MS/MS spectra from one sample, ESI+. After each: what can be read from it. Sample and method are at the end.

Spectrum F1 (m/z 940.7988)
strong (>30%): 603.534 [C39H71O4+] 621.487 905.759 [C59H101O6+ (loss of H2O + NH3)]
medium (5-30%): 267.210 [C20H27+] 285.220 [C20H29O+] 337.275 [C21H37O3+] 577.516 [C37H69O4+] 579.534 [C37H71O4+] 595.467 605.547 [C39H73O4+] 619.485 [C37H65NO6+•] 623.502 [C41H67O4+] 625.518 [C41H69O4+] 643.470 645.491 923.710 923.760
weak (<5%): 641.512 [C41H69O5+]
Result: Best ion formula, uncertain: C59H106NO7+. It comes off at 9.6 min.

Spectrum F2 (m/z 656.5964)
strong (>30%): 369.352 [C27H45+]
medium (5-30%): 639.569 [C43H75O3+ (loss of NH3)] 656.594 [precursor]
weak (<5%): 271.228
Result: Likely formula C43H74O3 ([M+NH4]+, ion C43H78NO3+). Class: Steroids and steroid derivatives. Estimated probability 0.76. It comes off at 9.5 min.

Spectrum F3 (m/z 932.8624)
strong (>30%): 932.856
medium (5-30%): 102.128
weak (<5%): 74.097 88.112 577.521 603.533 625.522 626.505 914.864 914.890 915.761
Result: Fragments with one fitting formula: 102.128 C6H16N+, 88.112 C5H14N+, 74.097 C4H12N+. It comes off at 10.4 min.

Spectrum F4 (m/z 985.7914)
strong (>30%): 900.714 925.710 [C60H95NO6+•] 927.728 [C60H97NO6+•]
medium (5-30%): 88.113 [C5H14N+] 325.211 [C17H29N2O4+] 639.482 850.699 851.674 851.704 875.708 [C57H95O6+] 903.733 [C61H95N2O3+ (loss of C2H10O3)] 949.721 968.795
weak (<5%): 59.062 599.490 849.707 926.674 941.694
Result: Best ion formula, uncertain: C63H105N2O6+. This ion alone may not settle the call. Estimated probability 0.62. It comes off at 10.0 min.

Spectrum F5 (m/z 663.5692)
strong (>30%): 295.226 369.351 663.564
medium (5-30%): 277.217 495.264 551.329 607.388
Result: Formula candidates: C40H75N2O5+ (score 0.19, explains 68%); C43H76NaO3+ (score 0.08, explains 71%). It comes off at 9.5 min.

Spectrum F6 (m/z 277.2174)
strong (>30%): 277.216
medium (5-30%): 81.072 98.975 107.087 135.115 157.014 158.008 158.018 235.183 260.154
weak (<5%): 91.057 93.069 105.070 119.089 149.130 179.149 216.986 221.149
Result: Best ion formula, uncertain: C18H29O2+. It comes off at 9.5 min.

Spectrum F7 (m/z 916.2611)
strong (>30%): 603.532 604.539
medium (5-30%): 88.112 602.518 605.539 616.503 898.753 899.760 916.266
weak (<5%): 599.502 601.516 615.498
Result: Reads as siloxane background ion. A better scan would help confirm this. Estimated probability 0.93. It comes off at 10.0 min.

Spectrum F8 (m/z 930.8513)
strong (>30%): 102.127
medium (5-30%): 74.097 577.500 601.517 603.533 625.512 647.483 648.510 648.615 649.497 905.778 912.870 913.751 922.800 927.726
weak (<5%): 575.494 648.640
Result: Fragments with one fitting formula: 102.127 C6H16N+, 74.097 C4H12N+. It comes off at 10.2 min.

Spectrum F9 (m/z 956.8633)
strong (>30%): 956.861 [precursor]
medium (5-30%): 102.129 822.757 [C51H100NO6+]
weak (<5%): 74.098 88.113 523.473 549.482 577.506 601.520 [C39H69O4+] 953.790 953.812
Result: Best ion formula, uncertain: C61H114NO6+. Estimated probability 0.64. It comes off at 10.3 min.

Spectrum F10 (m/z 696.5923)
strong (>30%): 369.351 [C27H45+] 696.595 [precursor]
medium (5-30%): 581.539 661.612
weak (<5%): 293.211 [C18H29O3+] 311.221 [C18H31O4+] 339.289 [C21H39O3+] 397.369 [C25H49O3+] 679.561 [C45H75O4+ (loss of NH3)] 679.616
Result: Best ion formula, uncertain: C45H78NO4+. Class: Steroids and steroid derivatives. Estimated probability 0.83. It comes off at 9.3 min.

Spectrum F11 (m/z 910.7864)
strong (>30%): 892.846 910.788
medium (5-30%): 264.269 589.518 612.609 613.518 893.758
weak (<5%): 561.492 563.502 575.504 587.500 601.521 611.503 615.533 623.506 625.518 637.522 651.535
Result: Ion formula C58H104NO6+; adduct and structure open. It comes off at 10.2 min.

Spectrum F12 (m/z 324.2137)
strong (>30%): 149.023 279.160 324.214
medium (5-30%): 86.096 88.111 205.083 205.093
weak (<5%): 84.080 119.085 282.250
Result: Fragments with one fitting formula: 119.085 C9H11+, 88.111 C5H14N+, 86.096 C5H12N+, 84.080 C5H10N+. It comes off at 10.9 min.

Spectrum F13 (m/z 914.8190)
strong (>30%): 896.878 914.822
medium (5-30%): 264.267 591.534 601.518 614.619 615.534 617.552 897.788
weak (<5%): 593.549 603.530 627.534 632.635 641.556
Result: Ion formula C58H108NO6+; adduct and structure open. It comes off at 10.6 min.

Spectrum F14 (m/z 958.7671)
strong (>30%): 680.618
medium (5-30%): 59.063 88.114 301.138 605.551 663.447 [C36H64NaO9+]
weak (<5%): 881.760
Result: Best ion formula, uncertain: C56H105NNaO9+. This ion alone may not settle the call. Estimated probability 0.72. It comes off at 9.3 min.

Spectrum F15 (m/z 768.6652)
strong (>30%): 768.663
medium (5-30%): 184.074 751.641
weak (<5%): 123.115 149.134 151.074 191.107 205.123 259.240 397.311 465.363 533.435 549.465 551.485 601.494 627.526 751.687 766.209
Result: Precursor loses NH3 to 751.641. It comes off at 9.5 min.

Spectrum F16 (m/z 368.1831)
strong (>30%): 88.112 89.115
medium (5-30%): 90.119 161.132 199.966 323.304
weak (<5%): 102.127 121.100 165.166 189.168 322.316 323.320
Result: Fragments with one fitting formula: 161.132 C12H17+, 88.112 C5H14N+. It comes off at 10.7 min.

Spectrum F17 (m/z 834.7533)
strong (>30%): 523.469 [C33H63O4+] 549.484 [C35H65O4+] 575.498 577.516 [C37H69O4+] 603.533 [C39H71O4+]
medium (5-30%): 88.113 184.071 521.450 547.460 561.451 817.689
weak (<5%): 535.440 547.481 775.507 775.536 775.594
Result: Best ion formula, uncertain: C52H100NO6+. Estimated probability 0.63. It comes off at 9.6 min.

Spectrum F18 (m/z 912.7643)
strong (>30%): 601.517 [C39H69O4+] 603.533 [C39H71O4+] 912.764 [precursor]
medium (5-30%): 613.481 [C39H65O5+] 895.736 [C57H99O7+ (loss of NH3)]
weak (<5%): 599.498 615.498 625.518 877.721
Result: Best ion formula, uncertain: C57H102NO7+. It comes off at 9.8 min.

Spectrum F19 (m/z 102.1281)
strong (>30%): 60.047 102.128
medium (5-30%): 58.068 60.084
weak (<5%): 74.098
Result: Best ion formula, uncertain: C6H16N+. Some main peaks are unassigned, so the spectrum may be mixed. It comes off at 9.6 min.

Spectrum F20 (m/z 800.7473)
strong (>30%): 718.585 718.614 782.740 [C52H96NO3+ (loss of H2O)] 800.741 [precursor]
medium (5-30%): 184.073 [C9H12O4+•] 264.264 391.288 393.297 479.412 [C30H55O4+] 502.496 [C34H64NO+] 515.421 518.491 [C34H64NO2+] 520.515 527.419 561.488 [C36H65O4+] 573.473 599.507 783.619
Result: Likely formula C52H97NO4 ([M+H]+, ion C52H98NO4+). A better scan would help confirm this. Estimated probability 0.84. It comes off at 9.5 min.
Structure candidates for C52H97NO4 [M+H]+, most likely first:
  CCCCCC=CCC=CCCCCCCCC(=O)OCC(NC(=O)CCCCCCCCCCCCCCC)C(O)C=CCCCCCCCCCCCCC (in silico), p=0.14
  none of these, p=0.86

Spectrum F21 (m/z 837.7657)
strong (>30%): 837.766 [precursor]
medium (5-30%): 537.486 [C34H65O4+] 538.489 563.502 564.506 578.525
weak (<5%): 184.073 549.495 [C34H65N2O3+] 550.490 550.520 [C35H68NO3+] 565.520 [C36H69O4+] 566.534 575.497 [C32H67N2O6+] 577.505 [C36H67NO4+•] 577.530 [C36H69N2O3+] 581.513 [C36H69O5+] 591.541 592.545
Result: Ion formula C51H101N2O6+; adduct and structure open. This ion alone may not settle the call. Estimated probability 0.93. It comes off at 10.4 min.

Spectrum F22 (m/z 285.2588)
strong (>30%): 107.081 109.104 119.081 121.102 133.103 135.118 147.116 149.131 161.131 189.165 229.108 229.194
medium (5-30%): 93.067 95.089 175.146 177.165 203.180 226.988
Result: Fragments with one fitting formula: 135.118 C10H15+, 121.102 C9H13+. It comes off at 10.7 min.

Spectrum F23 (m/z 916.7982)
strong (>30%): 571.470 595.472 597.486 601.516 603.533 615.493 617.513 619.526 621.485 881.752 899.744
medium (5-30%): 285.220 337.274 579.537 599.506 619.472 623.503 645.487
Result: Likely formula C57H102O7 ([M+NH4]+, ion C57H106NO7+). It comes off at 9.7 min.

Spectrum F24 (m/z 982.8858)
strong (>30%): 848.767 [C53H102NO6+]
medium (5-30%): 102.128 549.486 [C35H65O4+] 575.504 [C37H67O4+] 577.518 [C37H69O4+]
weak (<5%): 603.533 [C39H71O4+]
Result: Best ion formula, uncertain: C63H116NO6+. Estimated probability 0.81. It comes off at 10.4 min.

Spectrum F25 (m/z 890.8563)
strong (>30%): 591.534 [C38H71O4+] 603.534 617.550
medium (5-30%): 575.503 577.519 [C37H69O4+] 589.518 593.549 [C38H73O4+] 605.549 [C39H73O4+] 873.787
Result: Best ion formula, uncertain: C57H112NO5+. It comes off at 10.8 min.

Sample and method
Run type: pooled QC
Method: positive mode QTOF
Title: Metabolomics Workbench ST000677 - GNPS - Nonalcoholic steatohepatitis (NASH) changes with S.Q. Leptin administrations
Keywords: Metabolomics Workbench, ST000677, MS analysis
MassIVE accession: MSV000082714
